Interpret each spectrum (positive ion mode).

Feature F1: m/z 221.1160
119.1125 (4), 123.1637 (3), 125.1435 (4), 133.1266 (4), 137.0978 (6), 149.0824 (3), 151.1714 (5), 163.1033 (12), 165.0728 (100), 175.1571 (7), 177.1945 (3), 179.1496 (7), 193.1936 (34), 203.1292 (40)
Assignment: The ion is C13H17O3+. This scan alone may not settle the call. Some main peaks are unassigned, so the spectrum may be mixed. RT = 10.6 min

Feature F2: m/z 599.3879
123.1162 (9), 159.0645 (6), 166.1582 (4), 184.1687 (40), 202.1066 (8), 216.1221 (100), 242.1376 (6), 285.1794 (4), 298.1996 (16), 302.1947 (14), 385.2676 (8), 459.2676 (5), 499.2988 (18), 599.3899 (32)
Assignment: Low-mass fragments fit 159.0645 C7H11O4+, 123.1162 C9H15+. Ranked ion formulas (unconfirmed): C31H55N2O9+, score 0.16. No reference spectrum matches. RT = 10.2 min

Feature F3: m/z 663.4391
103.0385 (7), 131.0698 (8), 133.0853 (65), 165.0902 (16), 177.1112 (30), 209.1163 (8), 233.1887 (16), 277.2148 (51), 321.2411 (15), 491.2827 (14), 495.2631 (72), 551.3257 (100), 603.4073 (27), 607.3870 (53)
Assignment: Low-mass fragments fit 133.0853 C6H13O3+, 131.0698 C6H11O3+, 103.0385 C4H7O3+. No confident formula. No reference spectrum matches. RT = 11.4 min

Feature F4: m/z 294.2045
109.1004 (7, C8H13+ (C9H15NO3 lost)), 123.1166 (7, C9H15+ (C8H13NO3 lost)), 136.0749 (39, C8H10NO+ (C9H18O2 lost)), 149.0582 (8, C9H9O2+ (C8H19NO lost)), 150.0633 (7), 154.0864 (6, C8H12NO2+ (C9H16O lost)), 161.0952 (13, C11H13O+ (C6H15NO2 lost)), 203.1055 (44), 221.1163 (100, C13H17O3+ (C4H11N lost)), 249.2247 (5), 276.2008 (7), 276.2301 (33), 277.2141 (16), 294.2064 (42, precursor)
Assignment: Ion C17H28NO3+, likely [M+H]+ of C17H27NO3; structure open. RT = 11.5 min.
Ranked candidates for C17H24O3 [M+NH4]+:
  0.13 cyclandelate, CC1CC(OC(=O)C(O)c2ccccc2)CC(C)(C)C1
  0.87 something else

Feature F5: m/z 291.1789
109.1005 (31, C8H13+ (C6H14O6 lost)), 123.1164 (29, C9H15+ (C5H12O6 lost)), 135.0799 (21, C9H11O+ (C5H16O5 lost)), 141.1267 (19, C9H17O+ (C5H10O5 lost)), 149.0592 (54, C9H9O2+ (C5H18O4 lost)), 165.0906 (20), 169.1217 (42, C10H17O2+ (C4H10O4 lost)), 189.0903 (20, C12H13O2+ (C2H14O4 lost)), 191.1060 (21, C12H15O2+ (C2H12O4 lost)), 203.1059 (25, C13H15O2+ (CH12O4 lost)), 207.1366 (22, C13H19O2+ (CH8O4 lost)), 221.1508 (30), 245.1890 (32), 273.1840 (100)
Assignment: Ion formula probably C14H27O6+. Another ion of the same compound would help confirm this. RT = 11.6 min

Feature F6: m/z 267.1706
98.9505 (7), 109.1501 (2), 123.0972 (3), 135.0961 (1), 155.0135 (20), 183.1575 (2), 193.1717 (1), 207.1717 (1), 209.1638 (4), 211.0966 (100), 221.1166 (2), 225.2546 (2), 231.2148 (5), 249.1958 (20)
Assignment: Ion formula probably C12H28O4P+. Some main peaks are unassigned, so the spectrum may be mixed. RT = 11.5 min

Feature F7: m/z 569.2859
105.0691 (2), 107.0485 (9, C7H7O+), 121.0643 (2), 133.0642 (9, C9H9O+), 133.0853 (4), 135.0798 (100, C9H11O+), 147.0798 (2), 161.0952 (2), 173.0952 (12, C12H13O+), 191.1058 (3), 202.1062 (2), 285.1472 (17, C18H21O3+), 325.1782 (16, C21H25O3+), 486.2872 (5)
Assignment: Tentatively CC(C)(c1ccc(O)cc1)c1ccc(OCC(O)COc2ccc(C(C)(C)c3ccc(OCC4CO4)cc3)cc2)cc1 or a related isomer (C36H40O6, [M+H]+). Class: Benzene and substituted derivatives. RT = 10.3 min.
Ranked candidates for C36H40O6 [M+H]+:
  0.30 CC1(C)c2ccc(cc2)OCC(O)COc2ccc(cc2)C(C)(C)c2ccc(cc2)OCC(O)COc2ccc1cc2
  0.25 CC(C)(c1ccc(O)cc1)c1ccc(OCC(O)COc2ccc(C(C)(C)c3ccc(OCC4CO4)cc3)cc2)cc1
  0.45 something else

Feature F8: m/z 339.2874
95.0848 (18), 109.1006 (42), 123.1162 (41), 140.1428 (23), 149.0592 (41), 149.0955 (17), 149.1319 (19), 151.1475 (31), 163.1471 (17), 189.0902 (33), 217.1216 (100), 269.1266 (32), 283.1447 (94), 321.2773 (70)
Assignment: The ion is C21H39O3+. RT = 11.7 min

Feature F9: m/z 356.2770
121.0642 (32, C8H9O+), 133.0853 (19), 139.0751 (5, C8H11O2+), 149.0591 (17, C9H9O2+), 150.0623 (10), 165.0903 (47, C10H13O2+ (C10H25NO2 lost)), 177.0903 (7, C11H13O2+ (C9H25NO2 lost)), 206.1241 (10), 227.1266 (100, C12H19O4+ (C8H19N lost)), 231.0772 (5), 233.1162 (9), 234.1198 (19), 288.1421 (5), 320.2539 (17)
Assignment: Ion C20H38NO4+, likely [M+NH4]+ of C20H34O4; structure open. RT = 11.9 min.
Ranked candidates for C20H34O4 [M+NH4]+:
  0.27 CC(C)(C)CC(C)(C)c1ccc(OCCOCCOCCO)cc1
  0.05 2-[2-(2-octoxyethoxy)ethoxy]ethoxybenzene, CCCCCCCCOCCOCCOCCOc1ccccc1
  0.68 something else

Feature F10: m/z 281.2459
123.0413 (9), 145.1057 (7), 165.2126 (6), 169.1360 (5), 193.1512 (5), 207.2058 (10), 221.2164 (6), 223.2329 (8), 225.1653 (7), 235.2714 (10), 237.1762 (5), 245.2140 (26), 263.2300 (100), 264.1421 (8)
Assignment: Ion formula probably C18H33O2+. Some main peaks are unassigned, so the spectrum may be mixed. RT = 11.0 min

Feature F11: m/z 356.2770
121.0641 (46, C8H9O+), 133.0853 (21), 139.0754 (7, C8H11O2+), 149.0587 (15, C9H9O2+), 150.0628 (10), 155.1429 (9, C10H19O+), 165.0902 (63, C10H13O2+ (C10H25NO2 lost)), 227.1268 (100, C12H19O4+ (C8H19N lost)), 231.0761 (7), 232.0802 (6), 233.1164 (9), 234.1203 (16), 300.1700 (6), 320.2544 (18)
Assignment: Ion C20H38NO4+, likely [M+NH4]+ of C20H34O4; structure open. RT = 10.9 min.
Ranked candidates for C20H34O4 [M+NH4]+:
  0.32 CC(C)(C)CC(C)(C)c1ccc(OCCOCCOCCO)cc1
  0.05 2-[2-(2-octoxyethoxy)ethoxy]ethoxybenzene, CCCCCCCCOCCOCCOCCOc1ccccc1
  0.63 something else

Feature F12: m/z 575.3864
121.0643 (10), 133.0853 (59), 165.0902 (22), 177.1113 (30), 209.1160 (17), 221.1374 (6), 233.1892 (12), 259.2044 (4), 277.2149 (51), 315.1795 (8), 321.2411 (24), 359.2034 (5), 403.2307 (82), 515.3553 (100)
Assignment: Low-mass fragments fit 133.0853 C6H13O3+, 121.0643 C8H9O+. No confident formula. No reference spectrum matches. RT = 11.0 min

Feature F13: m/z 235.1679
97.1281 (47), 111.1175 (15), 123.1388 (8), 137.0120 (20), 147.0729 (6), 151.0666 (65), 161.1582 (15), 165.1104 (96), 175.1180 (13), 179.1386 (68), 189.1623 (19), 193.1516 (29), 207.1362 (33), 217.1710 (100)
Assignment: Ion formula probably C15H23O2+. Some main peaks are unassigned, so the spectrum may be mixed. RT = 12.1 min

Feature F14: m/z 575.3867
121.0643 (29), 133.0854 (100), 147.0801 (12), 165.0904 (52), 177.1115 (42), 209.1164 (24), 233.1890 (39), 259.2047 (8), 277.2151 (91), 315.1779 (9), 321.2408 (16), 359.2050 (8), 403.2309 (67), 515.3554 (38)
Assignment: Low-mass fragments fit 133.0854 C6H13O3+, 121.0643 C8H9O+. No confident formula. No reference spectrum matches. RT = 12.2 min

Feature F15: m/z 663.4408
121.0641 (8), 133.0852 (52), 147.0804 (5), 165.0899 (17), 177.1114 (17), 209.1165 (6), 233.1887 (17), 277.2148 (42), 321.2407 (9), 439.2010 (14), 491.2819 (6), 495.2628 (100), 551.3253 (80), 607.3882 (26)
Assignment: Low-mass fragments fit 133.0852 C6H13O3+, 121.0641 C8H9O+. No confident formula. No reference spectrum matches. RT = 10.0 min

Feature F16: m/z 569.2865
95.0486 (1), 105.0691 (2), 107.0485 (9, C7H7O+), 121.0641 (2), 133.0641 (8, C9H9O+), 133.0851 (2), 135.0798 (100, C9H11O+), 147.0798 (2), 161.0954 (1), 173.0953 (12, C12H13O+), 191.1057 (3), 285.1472 (19, C18H21O3+), 325.1783 (19, C21H25O3+), 486.2870 (5)
Assignment: Tentatively CC(C)(c1ccc(O)cc1)c1ccc(OCC(O)COc2ccc(C(C)(C)c3ccc(OCC4CO4)cc3)cc2)cc1 or a related isomer (C36H40O6, [M+H]+). Class: Benzene and substituted derivatives. RT = 12.4 min.
Ranked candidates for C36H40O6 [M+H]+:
  0.30 CC1(C)c2ccc(cc2)OCC(O)COc2ccc(cc2)C(C)(C)c2ccc(cc2)OCC(O)COc2ccc1cc2
  0.25 CC(C)(c1ccc(O)cc1)c1ccc(OCC(O)COc2ccc(C(C)(C)c3ccc(OCC4CO4)cc3)cc2)cc1
  0.45 something else

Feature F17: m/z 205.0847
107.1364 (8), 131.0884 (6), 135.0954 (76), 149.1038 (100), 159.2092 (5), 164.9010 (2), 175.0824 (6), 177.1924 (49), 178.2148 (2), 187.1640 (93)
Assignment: Ion formula probably C12H13O3+. This scan alone may not settle the call. Some main peaks are unassigned, so the spectrum may be mixed. RT = 10.0 min

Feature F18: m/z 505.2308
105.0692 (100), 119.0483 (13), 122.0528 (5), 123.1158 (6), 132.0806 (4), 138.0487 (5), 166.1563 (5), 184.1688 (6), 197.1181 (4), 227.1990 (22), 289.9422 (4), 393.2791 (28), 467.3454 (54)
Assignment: Low-mass fragments fit 123.1158 C9H15+, 105.0692 C8H9+. No confident formula. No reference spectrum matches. RT = 11.5 min

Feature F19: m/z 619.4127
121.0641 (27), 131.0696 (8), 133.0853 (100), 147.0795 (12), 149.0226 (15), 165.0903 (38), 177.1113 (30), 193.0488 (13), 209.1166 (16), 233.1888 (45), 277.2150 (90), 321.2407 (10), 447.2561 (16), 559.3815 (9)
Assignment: Low-mass fragments fit 133.0853 C6H13O3+, 131.0696 C6H11O3+, 121.0641 C8H9O+. Ranked ion formulas (unconfirmed): C31H59N2O10+, score 0.48. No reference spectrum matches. RT = 11.0 min

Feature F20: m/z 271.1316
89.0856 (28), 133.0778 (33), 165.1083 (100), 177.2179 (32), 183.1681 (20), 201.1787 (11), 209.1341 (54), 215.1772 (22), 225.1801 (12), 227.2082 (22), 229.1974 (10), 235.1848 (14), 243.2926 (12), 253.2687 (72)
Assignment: Ion formula probably C17H19O3+. This scan alone may not settle the call. Some main peaks are unassigned, so the spectrum may be mixed. RT = 11.2 min

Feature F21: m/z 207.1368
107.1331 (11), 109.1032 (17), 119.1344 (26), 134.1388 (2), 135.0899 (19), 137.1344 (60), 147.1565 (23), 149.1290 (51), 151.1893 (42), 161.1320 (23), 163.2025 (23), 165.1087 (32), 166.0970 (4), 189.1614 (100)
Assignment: Ion formula probably C13H19O2+. Some main peaks are unassigned, so the spectrum may be mixed. RT = 11.4 min

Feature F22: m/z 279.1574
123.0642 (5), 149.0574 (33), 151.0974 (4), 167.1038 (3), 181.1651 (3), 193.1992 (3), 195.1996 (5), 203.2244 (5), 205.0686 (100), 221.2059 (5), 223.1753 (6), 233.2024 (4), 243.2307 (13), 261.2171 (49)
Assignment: The ion is C16H23O4+. This scan alone may not settle the call. Some main peaks are unassigned, so the spectrum may be mixed. RT = 10.8 min

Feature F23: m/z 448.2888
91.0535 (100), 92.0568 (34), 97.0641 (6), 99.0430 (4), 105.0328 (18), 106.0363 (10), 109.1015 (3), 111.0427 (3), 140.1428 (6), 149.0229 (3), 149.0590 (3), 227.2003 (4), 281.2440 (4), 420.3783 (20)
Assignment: Low-mass fragments fit 140.1428 C9H18N+, 97.0641 C6H9O+, 91.0535 C7H7+. No confident formula. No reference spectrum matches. RT = 11.6 min

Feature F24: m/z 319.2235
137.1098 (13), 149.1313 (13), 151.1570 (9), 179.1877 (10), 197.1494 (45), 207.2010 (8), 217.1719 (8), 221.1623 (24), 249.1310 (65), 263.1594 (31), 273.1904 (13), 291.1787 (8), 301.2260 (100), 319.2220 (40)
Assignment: Ion formula probably C18H32NaO3+. This scan alone may not settle the call. Some main peaks are unassigned, so the spectrum may be mixed. RT = 11.4 min

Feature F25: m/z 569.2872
105.0692 (1), 107.0485 (8, C7H7O+), 121.0640 (2), 133.0642 (9, C9H9O+), 133.0853 (5), 135.0798 (100, C9H11O+), 147.0799 (2), 173.0954 (12, C12H13O+), 191.1061 (3), 285.1473 (25, C18H21O3+), 325.1785 (25, C21H25O3+), 485.2833 (2), 486.2866 (6), 487.2908 (1)
Assignment: Tentatively CC(C)(c1ccc(O)cc1)c1ccc(OCC(O)COc2ccc(C(C)(C)c3ccc(OCC4CO4)cc3)cc2)cc1 or a related isomer (C36H40O6, [M+H]+). Class: Benzene and substituted derivatives. RT = 11.4 min.
Ranked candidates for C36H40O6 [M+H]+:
  0.30 CC1(C)c2ccc(cc2)OCC(O)COc2ccc(cc2)C(C)(C)c2ccc(cc2)OCC(O)COc2ccc1cc2
  0.25 CC(C)(c1ccc(O)cc1)c1ccc(OCC(O)COc2ccc(C(C)(C)c3ccc(OCC4CO4)cc3)cc2)cc1
  0.45 something else

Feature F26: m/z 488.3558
121.0641 (42, C8H9O+), 133.0853 (100), 147.0798 (14, C10H11O+), 165.0903 (75, C10H13O2+), 177.1113 (30), 191.1059 (4, C12H15O2+), 209.1163 (29, C12H17O3+), 233.1889 (42, C16H25O+), 271.1527 (11, C14H23O5+), 277.2150 (83), 315.1788 (12, C16H27O6+ (C10H23NO lost)), 321.2407 (8), 359.2046 (84, C18H31O7+ (C8H19N lost)), 471.3292 (18, C26H47O7+ (NH3 lost))
Assignment: [M+NH4]+ of C26H46O7, probably CC(C)(C)CC(C)(C)c1ccc(OCCOCCOCCOCCOCCOCCO)cc1. Class: Benzene and substituted derivatives. RT = 12.3 min.
Ranked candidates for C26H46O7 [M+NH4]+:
  0.73 CC(C)(C)CC(C)(C)c1ccc(OCCOCCOCCOCCOCCOCCO)cc1
  0.27 something else

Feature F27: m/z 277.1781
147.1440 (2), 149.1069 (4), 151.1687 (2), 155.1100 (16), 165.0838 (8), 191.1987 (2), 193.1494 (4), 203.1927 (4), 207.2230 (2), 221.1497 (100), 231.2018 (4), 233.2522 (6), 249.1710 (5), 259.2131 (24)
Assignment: The ion is C17H25O3+. This scan alone may not settle the call. Some main peaks are unassigned, so the spectrum may be mixed. RT = 10.6 min

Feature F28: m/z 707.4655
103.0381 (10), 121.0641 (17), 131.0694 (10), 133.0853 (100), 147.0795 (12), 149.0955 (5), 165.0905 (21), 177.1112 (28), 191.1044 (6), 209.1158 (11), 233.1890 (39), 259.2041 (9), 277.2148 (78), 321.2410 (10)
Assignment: Low-mass fragments fit 165.0905 C10H13O2+, 149.0955 C10H13O+, 133.0853 C6H13O3+, 131.0694 C6H11O3+, 121.0641 C8H9O+, 103.0381 C4H7O3+. Ranked ion formulas (unconfirmed): C35H67N2O12+, score 0.17. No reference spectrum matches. RT = 11.6 min

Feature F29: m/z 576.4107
121.0641 (25, C8H9O+), 133.0853 (100, C6H13O3+), 134.0889 (26), 147.0800 (11, C10H11O+), 149.0950 (8, C10H13O+), 165.0902 (35, C10H13O2+), 166.0937 (15), 177.1113 (27, C8H17O4+), 209.1167 (14, C12H17O3+), 233.1887 (31, C16H25O+), 234.1922 (32), 277.2148 (48, C18H29O2+), 278.2181 (63), 448.2589 (13)
Assignment: Tentatively Anapoe-X-114, CC(C)(C)CC(C)(C)c1ccc(OCCOCCOCCOCCOCCOCCOCCOCCO)cc1 or a related isomer (C30H54O9, [M+NH4]+). RT = 11.8 min.
Ranked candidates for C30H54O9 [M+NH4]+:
  0.47 Anapoe-X-114, CC(C)(C)CC(C)(C)c1ccc(OCCOCCOCCOCCOCCOCCOCCOCCO)cc1
  0.08 CCCCCCCCc1ccc(OCCOCCOCCOCCOCCOCCOCCOCCO)cc1
  0.45 something else

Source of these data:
Source: Homo sapiens
MS platform: LTQ Orbitrap Velos
Study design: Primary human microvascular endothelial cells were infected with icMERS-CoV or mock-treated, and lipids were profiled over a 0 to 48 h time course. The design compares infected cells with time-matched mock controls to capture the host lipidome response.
Extract: MPLEx chloroform phase (lipids)
Treatment: icMERS-CoV infection
Material: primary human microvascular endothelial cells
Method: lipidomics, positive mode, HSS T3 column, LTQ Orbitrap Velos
Time: 48 h
Project: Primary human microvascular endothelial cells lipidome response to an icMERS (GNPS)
